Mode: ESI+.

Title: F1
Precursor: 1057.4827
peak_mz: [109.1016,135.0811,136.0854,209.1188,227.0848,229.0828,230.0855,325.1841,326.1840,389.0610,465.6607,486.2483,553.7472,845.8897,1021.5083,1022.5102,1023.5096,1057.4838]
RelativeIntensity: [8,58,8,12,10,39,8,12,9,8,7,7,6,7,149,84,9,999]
Neutral losses: HCl to 1021.5083. Fragments with one fitting formula: 135.0811 C9H11O+, 109.1016 C8H13+. No formula scored well. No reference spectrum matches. RT = 957 s

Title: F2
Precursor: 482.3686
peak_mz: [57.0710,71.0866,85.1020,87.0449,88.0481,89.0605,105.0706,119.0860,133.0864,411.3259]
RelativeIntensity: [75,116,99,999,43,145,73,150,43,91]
[M+NH4]+ of C24H48O8; a weak lead is CCCCCCCCCCOCCOCCOCCOCCOCCOCCOC(C)=O or something close to it. Confidence 0.50. RT = 956 s.
Chance of each structure for C24H48O8 [M+NH4]+: CCCCCCCCCCOCCOCCOCCOCCOCCOCCOC(C)=O, p=0.29 | not listed, p=0.71
Peak formulas, by exact mass: 57.0710: C4H9+ | 71.0866: C5H11+ | 85.1020: C6H13+ | 87.0449: C4H7O2+ | 89.0605: C4H9O2+ | 105.0706: C8H9+ | 119.0860: C9H11+ | 133.0864: C6H13O3+

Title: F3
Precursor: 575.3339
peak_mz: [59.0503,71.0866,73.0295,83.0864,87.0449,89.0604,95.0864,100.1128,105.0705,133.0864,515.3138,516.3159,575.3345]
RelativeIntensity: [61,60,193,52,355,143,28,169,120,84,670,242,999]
Ion formula probably C34H48NaO6+. Confidence 0.77. RT = 957 s.
Peak formulas, by exact mass: 59.0503: C3H7O+ | 71.0866: C5H11+ | 73.0295: C3H5O2+ | 83.0864: C6H11+ | 87.0449: C4H7O2+ | 95.0864: C7H11+ | 105.0705: C8H9+ | 515.3138: C32H44NaO4+ (C2H4O2 lost) | 575.3345: precursor

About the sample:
Species: Fusarium fujikuroi
Acquired on: Q Exactive
Material: culture extract
Treatment: unconditioned medium control
Medium: low-nitrogen ICI medium (6 mM NH4NO3)
Data set: Fusarium
Keywords: Co-Culture 10% ICI 100% ICI
MassIVE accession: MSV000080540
